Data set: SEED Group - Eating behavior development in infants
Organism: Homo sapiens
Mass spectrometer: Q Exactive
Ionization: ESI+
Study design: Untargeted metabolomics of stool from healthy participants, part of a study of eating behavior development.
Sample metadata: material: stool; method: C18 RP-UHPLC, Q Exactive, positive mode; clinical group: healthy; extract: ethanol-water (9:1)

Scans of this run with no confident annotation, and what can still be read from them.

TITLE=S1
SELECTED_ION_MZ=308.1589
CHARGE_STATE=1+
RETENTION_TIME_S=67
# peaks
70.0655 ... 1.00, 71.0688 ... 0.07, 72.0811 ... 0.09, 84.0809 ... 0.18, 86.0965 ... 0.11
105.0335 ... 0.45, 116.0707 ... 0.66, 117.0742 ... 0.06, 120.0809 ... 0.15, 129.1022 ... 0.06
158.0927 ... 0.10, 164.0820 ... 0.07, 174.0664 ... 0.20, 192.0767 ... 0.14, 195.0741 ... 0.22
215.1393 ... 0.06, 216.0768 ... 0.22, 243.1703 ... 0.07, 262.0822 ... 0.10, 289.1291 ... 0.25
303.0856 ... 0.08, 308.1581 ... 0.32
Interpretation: Ion formula probably C15H22N3O4+. A better scan would help confirm this. Confidence 0.69.
Annotated peaks: 308.1581 = C15H22N3O4+ (precursor); 215.1393 = C10H19N2O3+ loss of C5H3NO; 192.0767 = C9H10N3O2+ loss of C6H12O2; 174.0664 = C9H8N3O+ loss of C6H14O3; 164.0820 = C8H10N3O+ loss of C7H12O3; 158.0927 = C6H12N3O2+ loss of C9H10O2; 129.1022 = C6H13N2O+ loss of C9H9NO3; 120.0809 = C8H10N+ loss of C7H12N2O4; 116.0707 = C5H10NO2+ loss of C10H12N2O2; 105.0335 = C7H5O+; 86.0965 = C5H12N+; 84.0809 = C5H10N+; 72.0811 = C4H10N+; 70.0655 = C4H8N+

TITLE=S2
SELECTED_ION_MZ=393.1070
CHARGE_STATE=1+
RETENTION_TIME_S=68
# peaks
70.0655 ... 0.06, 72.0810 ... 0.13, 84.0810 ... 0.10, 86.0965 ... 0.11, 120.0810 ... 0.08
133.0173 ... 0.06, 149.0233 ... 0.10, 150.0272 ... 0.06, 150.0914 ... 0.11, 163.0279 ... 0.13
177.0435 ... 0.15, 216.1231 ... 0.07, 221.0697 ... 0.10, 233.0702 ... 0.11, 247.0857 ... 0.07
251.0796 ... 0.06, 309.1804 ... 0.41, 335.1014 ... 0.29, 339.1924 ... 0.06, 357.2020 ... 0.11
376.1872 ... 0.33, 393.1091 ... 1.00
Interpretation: Fragments with one fitting formula: 150.0914 C9H12NO+, 120.0810 C8H10N+, 86.0965 C5H12N+, 84.0810 C5H10N+, 72.0810 C4H10N+, 70.0655 C4H8N+.

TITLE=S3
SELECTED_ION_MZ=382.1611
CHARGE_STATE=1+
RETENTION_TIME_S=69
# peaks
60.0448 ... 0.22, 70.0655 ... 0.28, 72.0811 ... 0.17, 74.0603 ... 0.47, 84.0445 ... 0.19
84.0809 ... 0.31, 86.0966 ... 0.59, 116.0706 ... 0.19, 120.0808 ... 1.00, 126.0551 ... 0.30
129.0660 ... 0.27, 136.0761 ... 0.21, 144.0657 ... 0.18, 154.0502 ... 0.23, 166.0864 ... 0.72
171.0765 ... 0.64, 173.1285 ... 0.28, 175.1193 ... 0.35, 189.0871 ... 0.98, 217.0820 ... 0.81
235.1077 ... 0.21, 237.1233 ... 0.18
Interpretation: [M+H]+ of C17H23N3O7; a weak lead is Asp-Thr-Phe, CC(O)C(NC(=O)C(N)CC(=O)O)C(=O)NC(Cc1ccccc1)C(=O)O or something close to it. Confidence 0.52.
Annotated peaks: 237.1233 = C12H17N2O3+ loss of C5H7NO4; 235.1077 = C12H15N2O3+ loss of C5H9NO4; 217.0820 = C8H13N2O5+ loss of C9H11NO2; 189.0871 = C7H13N2O4+ loss of C10H11NO3; 173.1285 = C8H17N2O2+; 171.0765 = C7H11N2O3+; 166.0864 = C9H12NO2+; 154.0502 = C7H8NO3+; 144.0657 = C6H10NO3+; 136.0761 = C8H10NO+; 129.0660 = C5H9N2O2+; 126.0551 = C6H8NO2+; 120.0808 = C8H10N+; 116.0706 = C5H10NO2+; 86.0966 = C5H12N+; 84.0809 = C5H10N+; 84.0445 = C4H6NO+; 74.0603 = C3H8NO+; 72.0811 = C4H10N+; 70.0655 = C4H8N+; 60.0448 = C2H6NO+
Structure candidates for C17H23N3O7 [M+H]+, most likely first: 11% Thr-Asp-Phe, CC(O)C(N)C(=O)NC(CC(=O)O)C(=O)NC(Cc1ccccc1)C(=O)O; 7% Asp-Thr-Phe, CC(O)C(NC(=O)C(N)CC(=O)O)C(=O)NC(Cc1ccccc1)C(=O)O; 3% Glu-Ser-Phe, NC(CCC(=O)O)C(=O)NC(CO)C(=O)NC(Cc1ccccc1)C(=O)O; 79% not listed
